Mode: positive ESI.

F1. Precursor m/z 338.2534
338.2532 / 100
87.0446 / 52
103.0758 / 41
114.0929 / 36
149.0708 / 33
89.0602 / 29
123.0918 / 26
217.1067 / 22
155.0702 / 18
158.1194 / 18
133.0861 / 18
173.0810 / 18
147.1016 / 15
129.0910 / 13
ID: Ion formula probably C16H36NO6+. This scan alone may not settle the call. Retention 180 s.
Fragment ions: 338.2532: C16H36NO6+ precursor; 158.1194: C8H16NO2+; 147.1016: C7H15O3+; 133.0861: C6H13O3+; 129.0910: C7H13O2+; 103.0758: C5H11O2+; 89.0602: C4H9O2+; 87.0446: C4H7O2+

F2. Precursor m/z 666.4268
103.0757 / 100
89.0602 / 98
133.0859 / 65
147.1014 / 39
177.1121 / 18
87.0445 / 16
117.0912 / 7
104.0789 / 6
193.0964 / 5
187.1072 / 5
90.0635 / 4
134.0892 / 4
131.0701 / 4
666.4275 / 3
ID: [M+NH4]+ of C29H60O15, probably COCCOCCOCCOCCOCCOCCOCCOCCOCCOCCOCCOCCOCCOCCO. Likely class: Organooxygen compounds. Retention 180 s.
Structure candidates for C29H60O15 [M+NH4]+, most likely first: COCCOCCOCCOCCOCCOCCOCCOCCOCCOCCOCCOCCOCCOCCO (72%); none of these (28%)
Fragment ions: 666.4275: C29H64NO15+ precursor; 177.1121: C8H17O4+; 147.1014: C7H15O3+; 133.0859: C6H13O3+; 131.0701: C6H11O3+; 117.0912: C6H13O2+; 103.0757: C5H11O2+; 89.0602: C4H9O2+; 87.0445: C4H7O2+

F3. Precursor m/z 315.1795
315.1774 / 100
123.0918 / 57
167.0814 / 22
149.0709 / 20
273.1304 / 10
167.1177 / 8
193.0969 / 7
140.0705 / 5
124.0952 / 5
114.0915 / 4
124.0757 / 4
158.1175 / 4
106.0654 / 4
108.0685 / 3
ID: Ion formula C14H28NaO6+; adduct and structure open. This ion alone may not settle the call. Retention 180 s.

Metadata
Sample origin: Homo sapiens
MS platform: Q Exactive
Preparation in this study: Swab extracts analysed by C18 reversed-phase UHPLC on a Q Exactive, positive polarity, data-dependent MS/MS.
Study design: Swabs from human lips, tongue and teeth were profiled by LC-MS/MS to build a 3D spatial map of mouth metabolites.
Method: C18 RP-UHPLC, Q Exactive, positive mode
Material: mouth swab
Title: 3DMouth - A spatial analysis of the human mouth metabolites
Tags: Human, Swab, Mouth, Teeth
